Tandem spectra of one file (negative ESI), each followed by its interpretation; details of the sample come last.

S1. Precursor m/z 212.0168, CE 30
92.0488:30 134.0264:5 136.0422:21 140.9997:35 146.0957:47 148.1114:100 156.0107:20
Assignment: Not annotated. The spectrum may be mixed. Retention time: 39 s.

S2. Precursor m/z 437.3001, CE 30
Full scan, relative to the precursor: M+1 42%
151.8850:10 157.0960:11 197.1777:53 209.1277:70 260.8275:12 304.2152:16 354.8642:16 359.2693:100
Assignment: Candidate ion formulas, none certain: C24H41N2O5- (68% of fragment height). Retention time: 41 s.

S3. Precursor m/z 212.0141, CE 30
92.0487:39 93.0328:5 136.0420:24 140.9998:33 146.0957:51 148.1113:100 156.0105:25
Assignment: Not annotated. The spectrum may be mixed. Retention time: 43 s.

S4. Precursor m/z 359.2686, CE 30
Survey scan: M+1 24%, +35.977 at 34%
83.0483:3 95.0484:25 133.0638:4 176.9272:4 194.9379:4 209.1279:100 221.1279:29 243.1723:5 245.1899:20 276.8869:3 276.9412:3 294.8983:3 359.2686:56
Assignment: Best ion formula, uncertain: C22H35N2O2-. Confidence 0.78. Retention time: 40 s.
Peak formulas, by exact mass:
  209.1279 C11H17N2O2-
  221.1279 C12H17N2O2-
  243.1723 C17H23O-
  245.1899 C17H25O-
  359.2686 C22H35N2O2- precursor

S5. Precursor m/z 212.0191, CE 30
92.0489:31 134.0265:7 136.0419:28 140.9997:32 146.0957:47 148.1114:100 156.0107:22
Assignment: Not annotated. The spectrum may be mixed. Retention time: 44 s.

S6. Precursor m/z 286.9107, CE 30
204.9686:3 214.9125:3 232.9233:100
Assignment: Likely metal adduct ion. Confidence 0.62. Retention time: 48 s.

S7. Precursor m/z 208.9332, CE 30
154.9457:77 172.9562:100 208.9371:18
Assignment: Likely formula C7H5Cl3O ([M-H]-, ion C7H4Cl3O-). This scan alone may not settle the call. Confidence 0.75. Retention time: 47 s.
Peak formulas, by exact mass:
  172.9562 C7H3Cl2O- (loss of HCl)

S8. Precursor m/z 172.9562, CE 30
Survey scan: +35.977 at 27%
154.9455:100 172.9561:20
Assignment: Best ion formula, uncertain: C7H3Cl2O-. May be an in-source fragment. Confidence 0.88. Retention time: 41 s.

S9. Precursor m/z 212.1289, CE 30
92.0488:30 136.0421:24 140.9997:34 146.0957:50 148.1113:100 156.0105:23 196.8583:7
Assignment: Mass differences fit CH2O2 + H2O to 148.1113. The spectrum may be mixed. Retention time: 43 s.

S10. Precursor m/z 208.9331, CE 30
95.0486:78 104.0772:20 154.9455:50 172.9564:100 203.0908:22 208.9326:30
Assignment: Best ion formula, uncertain: C7H4Cl3O-. This scan alone may not settle the call. Confidence 0.82. Retention time: 40 s.
Peak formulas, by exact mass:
  172.9564 C7H3Cl2O- (loss of HCl)
  208.9326 C7H4Cl3O- precursor

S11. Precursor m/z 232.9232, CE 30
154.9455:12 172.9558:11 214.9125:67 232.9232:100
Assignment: Likely inorganic or metal-containing ion. Confidence 0.80. Retention time: 41 s.

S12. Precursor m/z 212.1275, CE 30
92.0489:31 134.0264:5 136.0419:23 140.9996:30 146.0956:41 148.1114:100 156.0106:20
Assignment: Mass differences fit CH2O2 + H2O to 148.1114. The spectrum may be mixed. Retention time: 47 s.

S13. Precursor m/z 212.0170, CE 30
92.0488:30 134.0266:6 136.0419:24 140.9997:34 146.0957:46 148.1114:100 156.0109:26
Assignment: Unknown. The spectrum may be mixed. Retention time: 46 s.

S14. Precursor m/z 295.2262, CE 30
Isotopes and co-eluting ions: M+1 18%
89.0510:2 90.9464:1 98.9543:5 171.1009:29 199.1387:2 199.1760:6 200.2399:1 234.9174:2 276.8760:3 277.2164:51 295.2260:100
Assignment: Likely formula C18H32O3 ([M-H]-, ion C18H31O3-). Likely class: Fatty Acyls. Confidence 0.87. Retention time: 46 s.
Peak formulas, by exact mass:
  171.1009 C9H15O3-
  277.2164 C18H29O2- (loss of H2O)
  295.2260 C18H31O3- precursor

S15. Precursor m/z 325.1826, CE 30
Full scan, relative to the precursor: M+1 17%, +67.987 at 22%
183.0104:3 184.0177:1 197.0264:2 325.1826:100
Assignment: Tentatively 4-dodecan-6-ylbenzenesulfonic acid, CCCCCCC(CCCCC)c1ccc(S(=O)(=O)O)cc1 or a related isomer (C18H30O3S, [M-H]-). Likely class: Benzene and substituted derivatives. Confidence 0.52. Retention time: 44 s.
Peak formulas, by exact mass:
  183.0104 C8H7O3S-
  184.0177 C8H8O3S-•
  197.0264 C9H9O3S-
  325.1826 C18H29O3S- precursor
Ranked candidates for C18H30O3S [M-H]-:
  4-dodecan-3-ylbenzenesulfonic acid, CCCCCCCCCC(CC)c1ccc(S(=O)(=O)O)cc1, p=0.30
  4-dodecan-2-ylbenzenesulfonic acid, CCCCCCCCCCC(C)c1ccc(S(=O)(=O)O)cc1, p=0.09
  4-dodecan-6-ylbenzenesulfonic acid, CCCCCCC(CCCCC)c1ccc(S(=O)(=O)O)cc1, p=0.03
  4-(4,6,8-trimethylnonan-3-yl)benzenesulfonic acid, CCC(c1ccc(S(=O)(=O)O)cc1)C(C)CC(C)CC(C)C, p=0.03
  other, p=0.55

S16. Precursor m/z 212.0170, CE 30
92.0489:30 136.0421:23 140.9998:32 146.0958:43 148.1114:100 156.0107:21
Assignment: No annotation. The spectrum may be mixed. Retention time: 42 s.

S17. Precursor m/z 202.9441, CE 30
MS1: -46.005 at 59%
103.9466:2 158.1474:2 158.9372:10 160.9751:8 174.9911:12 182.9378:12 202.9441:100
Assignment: Likely inorganic or metal-containing ion. Confidence 0.80. Retention time: 47 s.

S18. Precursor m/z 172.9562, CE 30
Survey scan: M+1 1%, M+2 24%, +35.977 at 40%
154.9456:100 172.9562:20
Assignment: Best ion formula, uncertain: C7H3Cl2O-. May be an in-source fragment. Confidence 0.85. Retention time: 43 s.

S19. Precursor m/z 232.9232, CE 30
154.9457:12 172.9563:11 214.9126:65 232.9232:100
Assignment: Likely inorganic or metal-containing ion. Confidence 0.80. Retention time: 44 s.

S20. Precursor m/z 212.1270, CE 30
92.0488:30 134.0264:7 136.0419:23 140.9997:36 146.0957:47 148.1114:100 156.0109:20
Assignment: Mass differences fit CH2O2 + H2O to 148.1114. The spectrum may be mixed. Retention time: 43 s.

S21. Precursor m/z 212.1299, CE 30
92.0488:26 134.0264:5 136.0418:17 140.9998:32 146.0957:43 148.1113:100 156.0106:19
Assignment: No annotation. The spectrum may be mixed. Retention time: 40 s.

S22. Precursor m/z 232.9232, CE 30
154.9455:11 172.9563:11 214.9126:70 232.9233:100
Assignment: Likely inorganic or metal-containing ion. Confidence 0.80. Retention time: 47 s.

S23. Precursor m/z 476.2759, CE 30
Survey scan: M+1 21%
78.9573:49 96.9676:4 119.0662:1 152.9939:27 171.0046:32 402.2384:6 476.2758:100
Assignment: The ion is C23H43NO7P-. Likely class: Glycerophospholipids. Confidence 0.97. Retention time: 44 s.
Peak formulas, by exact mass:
  152.9939 C3H6O5P-
  171.0046 C3H8O6P-
  402.2384 C20H37NO5P- (loss of C3H6O2)
  476.2758 C23H43NO7P- precursor

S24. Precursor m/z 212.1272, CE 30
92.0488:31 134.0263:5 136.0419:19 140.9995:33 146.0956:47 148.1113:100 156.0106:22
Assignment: Mass differences fit CH2O2 + H2O to 148.1113. The spectrum may be mixed. Retention time: 40 s.

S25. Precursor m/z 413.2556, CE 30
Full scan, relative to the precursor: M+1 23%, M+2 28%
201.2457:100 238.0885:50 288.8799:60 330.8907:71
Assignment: Best ion formula, uncertain: C22H37O7-. Another ion of the same compound would help confirm this. Some main peaks are unassigned, so the spectrum may be mixed. Retention time: 40 s.

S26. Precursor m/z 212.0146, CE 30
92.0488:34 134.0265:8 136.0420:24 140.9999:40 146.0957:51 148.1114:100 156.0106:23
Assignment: No confident match or formula. The spectrum may be mixed. Retention time: 41 s.

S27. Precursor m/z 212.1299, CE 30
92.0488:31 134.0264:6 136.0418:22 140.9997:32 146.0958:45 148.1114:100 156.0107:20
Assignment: Not annotated. The spectrum may be mixed. Retention time: 43 s.

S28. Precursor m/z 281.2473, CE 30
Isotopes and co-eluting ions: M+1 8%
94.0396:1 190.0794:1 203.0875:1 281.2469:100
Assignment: Best ion formula, uncertain: C18H33O2-. Retention time: 40 s.

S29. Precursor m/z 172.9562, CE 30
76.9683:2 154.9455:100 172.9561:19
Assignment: Best ion formula, uncertain: C7H3Cl2O-. May be an in-source fragment. Confidence 0.88. Retention time: 45 s.

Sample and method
Sample origin: Homo sapiens
MS platform: Thermo Q Exactive Plus Orbitrap
Preparation in this study: 20 uL jejunum supernatant, biphasic liquid-liquid extraction; HILIC and CSH LC-MS/MS in positive and negative modes on Q Exactive Plus; MS-DIAL processing.
Method: CSH, negative mode
Material: jejunum lumen supernatant
Time: time point 13
Sample metadata: factor: Time point 13
Dataset: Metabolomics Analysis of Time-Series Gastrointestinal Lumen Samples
